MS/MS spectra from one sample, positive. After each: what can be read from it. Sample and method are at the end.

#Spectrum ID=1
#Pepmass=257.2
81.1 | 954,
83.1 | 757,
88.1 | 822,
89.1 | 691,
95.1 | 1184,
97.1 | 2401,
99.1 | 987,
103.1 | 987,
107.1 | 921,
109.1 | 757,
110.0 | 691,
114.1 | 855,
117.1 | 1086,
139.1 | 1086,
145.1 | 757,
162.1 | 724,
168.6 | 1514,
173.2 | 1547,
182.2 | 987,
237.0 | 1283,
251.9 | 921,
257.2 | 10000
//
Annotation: The ion is C16H33O2+. This scan alone may not settle the call. Retention 448 s.

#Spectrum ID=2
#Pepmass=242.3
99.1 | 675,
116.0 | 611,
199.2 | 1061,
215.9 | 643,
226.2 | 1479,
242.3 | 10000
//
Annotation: Tentative composition C16H36N+. This scan alone may not settle the call. Retention 485 s.

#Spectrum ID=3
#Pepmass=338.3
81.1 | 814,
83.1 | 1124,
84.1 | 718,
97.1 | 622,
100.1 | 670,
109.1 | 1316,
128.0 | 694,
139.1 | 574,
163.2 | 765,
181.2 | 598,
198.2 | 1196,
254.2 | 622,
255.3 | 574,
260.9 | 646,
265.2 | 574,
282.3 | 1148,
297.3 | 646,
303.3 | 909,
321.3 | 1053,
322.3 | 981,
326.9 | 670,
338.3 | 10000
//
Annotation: The ion is C22H44NO+. This scan alone may not settle the call. Retention 498 s.

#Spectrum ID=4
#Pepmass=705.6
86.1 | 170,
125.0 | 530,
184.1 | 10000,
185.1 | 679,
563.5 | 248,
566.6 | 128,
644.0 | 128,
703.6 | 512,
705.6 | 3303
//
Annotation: Tentatively the lipid SM 34:0;O2 (C39H81N2O6P, [M+H]+). This scan alone may not settle the call. Retention 403 s.

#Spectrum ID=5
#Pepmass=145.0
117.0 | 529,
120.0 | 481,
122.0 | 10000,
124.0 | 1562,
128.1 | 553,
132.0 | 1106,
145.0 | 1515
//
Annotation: Tentative composition C5H2N2NaS+. This scan alone may not settle the call. Retention 498 s.

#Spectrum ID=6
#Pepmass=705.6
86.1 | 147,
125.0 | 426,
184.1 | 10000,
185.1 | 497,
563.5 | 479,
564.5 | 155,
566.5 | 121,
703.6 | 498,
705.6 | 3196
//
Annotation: Tentatively the lipid SM 34:0;O2 (C39H81N2O6P, [M+H]+). This scan alone may not settle the call. Retention 413 s.

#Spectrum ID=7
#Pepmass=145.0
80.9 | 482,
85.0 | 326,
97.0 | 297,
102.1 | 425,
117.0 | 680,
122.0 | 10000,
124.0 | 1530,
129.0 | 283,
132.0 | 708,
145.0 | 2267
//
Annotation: Tentative composition C5H2N2NaS+. This scan alone may not settle the call. Retention 518 s.

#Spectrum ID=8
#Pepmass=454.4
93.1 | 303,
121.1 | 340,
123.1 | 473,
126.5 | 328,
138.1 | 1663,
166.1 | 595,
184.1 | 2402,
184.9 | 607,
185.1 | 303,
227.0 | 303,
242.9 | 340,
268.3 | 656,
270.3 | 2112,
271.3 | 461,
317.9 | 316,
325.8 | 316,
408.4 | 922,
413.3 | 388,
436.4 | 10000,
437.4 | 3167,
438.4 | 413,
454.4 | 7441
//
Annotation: The ion is C28H56NO3+. This scan alone may not settle the call. Retention 494 s.
Structure candidates for C28H55NO3 [M+H]+, most likely first: 10-(octadecylamino)-10-oxodecanoic acid, CCCCCCCCCCCCCCCCCCNC(=O)CCCCCCCCC(=O)O, p=0.26 | something else, p=0.74

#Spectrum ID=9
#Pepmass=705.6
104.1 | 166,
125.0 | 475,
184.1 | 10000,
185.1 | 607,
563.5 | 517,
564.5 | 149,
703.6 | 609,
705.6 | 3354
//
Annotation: Tentatively the lipid SM 34:0;O2 (C39H81N2O6P, [M+H]+). This scan alone may not settle the call. Retention 409 s.

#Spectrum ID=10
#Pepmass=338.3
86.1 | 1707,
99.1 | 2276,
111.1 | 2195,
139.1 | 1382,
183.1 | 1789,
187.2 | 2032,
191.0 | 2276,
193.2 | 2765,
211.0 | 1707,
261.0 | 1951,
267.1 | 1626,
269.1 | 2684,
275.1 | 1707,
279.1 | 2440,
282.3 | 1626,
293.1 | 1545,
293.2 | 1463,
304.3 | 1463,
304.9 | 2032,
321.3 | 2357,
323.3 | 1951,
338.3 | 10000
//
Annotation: Tentative composition C22H44NO+. This scan alone may not settle the call. Retention 419 s.

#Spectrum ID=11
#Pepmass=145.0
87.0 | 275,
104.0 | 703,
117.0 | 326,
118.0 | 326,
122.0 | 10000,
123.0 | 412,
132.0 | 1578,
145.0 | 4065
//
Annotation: Tentative composition C5H2N2NaS+. This scan alone may not settle the call. Retention 523 s.

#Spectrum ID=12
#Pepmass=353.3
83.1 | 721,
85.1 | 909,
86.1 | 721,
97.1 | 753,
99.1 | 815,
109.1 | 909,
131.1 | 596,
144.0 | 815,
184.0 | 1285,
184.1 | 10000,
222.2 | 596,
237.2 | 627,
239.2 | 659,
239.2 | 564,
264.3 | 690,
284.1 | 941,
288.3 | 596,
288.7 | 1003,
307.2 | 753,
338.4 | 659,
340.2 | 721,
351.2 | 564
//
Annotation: Tentative composition C22H41O3+. May be an in-source fragment. Retention 413 s.

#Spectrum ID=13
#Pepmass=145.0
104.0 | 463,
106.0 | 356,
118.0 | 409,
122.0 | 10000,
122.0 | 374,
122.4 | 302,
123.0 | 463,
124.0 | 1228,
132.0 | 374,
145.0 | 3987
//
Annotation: Tentative composition C5H2N2NaS+. This scan alone may not settle the call. Retention 512 s.

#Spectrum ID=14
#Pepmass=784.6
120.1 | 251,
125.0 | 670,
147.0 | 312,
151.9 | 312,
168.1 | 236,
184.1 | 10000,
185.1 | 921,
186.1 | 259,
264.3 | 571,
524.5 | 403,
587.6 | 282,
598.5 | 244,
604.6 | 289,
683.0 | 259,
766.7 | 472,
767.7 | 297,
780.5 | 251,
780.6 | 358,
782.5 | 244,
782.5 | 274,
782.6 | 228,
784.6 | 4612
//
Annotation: Ion C44H83NO8P+, likely [M+H]+ of C44H82NO8P; structure open. Class: Glycerophospholipids. This scan alone may not settle the call. Retention 408 s.

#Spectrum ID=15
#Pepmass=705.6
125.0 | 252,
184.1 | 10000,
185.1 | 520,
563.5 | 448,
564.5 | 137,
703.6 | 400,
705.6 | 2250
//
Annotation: Tentatively the lipid SM 34:0;O2 (C39H81N2O6P, [M+H]+). This scan alone may not settle the call. Retention 415 s.

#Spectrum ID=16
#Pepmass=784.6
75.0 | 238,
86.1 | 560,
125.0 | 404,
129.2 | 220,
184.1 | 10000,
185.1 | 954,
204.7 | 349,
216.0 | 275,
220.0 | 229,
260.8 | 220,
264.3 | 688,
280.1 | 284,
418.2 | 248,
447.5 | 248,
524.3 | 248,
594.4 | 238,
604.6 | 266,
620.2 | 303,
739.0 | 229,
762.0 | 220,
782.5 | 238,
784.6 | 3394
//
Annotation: Ion C44H83NO8P+, likely [M+H]+ of C44H82NO8P; structure open. This scan alone may not settle the call. Retention 403 s.

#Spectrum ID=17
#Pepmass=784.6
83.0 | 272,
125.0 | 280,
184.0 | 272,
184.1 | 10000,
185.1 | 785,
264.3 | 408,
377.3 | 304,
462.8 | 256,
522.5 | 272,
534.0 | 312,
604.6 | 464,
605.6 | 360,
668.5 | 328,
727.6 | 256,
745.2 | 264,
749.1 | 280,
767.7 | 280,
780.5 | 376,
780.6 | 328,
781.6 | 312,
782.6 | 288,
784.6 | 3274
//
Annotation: Ion C44H83NO8P+, likely [M+H]+ of C44H82NO8P; structure open. Class: Glycerophospholipids. This scan alone may not settle the call. Retention 402 s.

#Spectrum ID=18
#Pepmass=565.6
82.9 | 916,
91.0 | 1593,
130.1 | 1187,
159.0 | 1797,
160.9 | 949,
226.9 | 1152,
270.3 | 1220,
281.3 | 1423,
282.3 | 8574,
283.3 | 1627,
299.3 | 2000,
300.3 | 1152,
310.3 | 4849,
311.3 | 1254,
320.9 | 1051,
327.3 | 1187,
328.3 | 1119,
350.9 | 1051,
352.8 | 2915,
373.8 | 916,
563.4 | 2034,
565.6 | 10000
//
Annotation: Tentative composition C36H73N2O2+. This scan alone may not settle the call. Retention 526 s.

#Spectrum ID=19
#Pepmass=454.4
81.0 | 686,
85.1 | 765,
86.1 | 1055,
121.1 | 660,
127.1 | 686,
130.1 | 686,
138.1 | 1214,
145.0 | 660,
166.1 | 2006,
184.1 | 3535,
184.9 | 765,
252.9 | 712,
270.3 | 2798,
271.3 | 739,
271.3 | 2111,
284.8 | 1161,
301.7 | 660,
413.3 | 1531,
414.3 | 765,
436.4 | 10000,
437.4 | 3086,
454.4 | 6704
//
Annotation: Tentative composition C28H56NO3+. This scan alone may not settle the call. Retention 493 s.

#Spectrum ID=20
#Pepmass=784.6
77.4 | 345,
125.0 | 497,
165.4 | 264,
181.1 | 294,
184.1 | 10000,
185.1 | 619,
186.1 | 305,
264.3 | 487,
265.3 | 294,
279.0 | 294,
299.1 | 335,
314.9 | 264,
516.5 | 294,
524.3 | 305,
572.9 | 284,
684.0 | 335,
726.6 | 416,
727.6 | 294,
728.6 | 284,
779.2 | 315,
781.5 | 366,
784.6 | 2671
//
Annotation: Ion C44H83NO8P+, likely [M+H]+ of C44H82NO8P; structure open. Class: Glycerophospholipids. This scan alone may not settle the call. Retention 395 s.

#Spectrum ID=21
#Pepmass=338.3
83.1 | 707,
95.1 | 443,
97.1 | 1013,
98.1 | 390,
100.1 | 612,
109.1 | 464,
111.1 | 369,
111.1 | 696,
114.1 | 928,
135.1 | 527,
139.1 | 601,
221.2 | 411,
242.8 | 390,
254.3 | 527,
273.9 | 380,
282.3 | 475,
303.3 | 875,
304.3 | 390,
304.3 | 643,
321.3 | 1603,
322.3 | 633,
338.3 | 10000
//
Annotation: The ion is C22H44NO+. This scan alone may not settle the call. Retention 496 s.

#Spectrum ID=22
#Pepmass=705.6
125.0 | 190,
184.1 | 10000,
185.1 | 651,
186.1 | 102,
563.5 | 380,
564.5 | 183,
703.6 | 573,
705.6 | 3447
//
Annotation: Tentatively the lipid SM 34:0;O2 (C39H81N2O6P, [M+H]+). This scan alone may not settle the call. Retention 400 s.

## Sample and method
Acquired on: impact
Run type: blank
Method: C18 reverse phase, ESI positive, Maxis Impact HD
Study: Malawi Legume Study
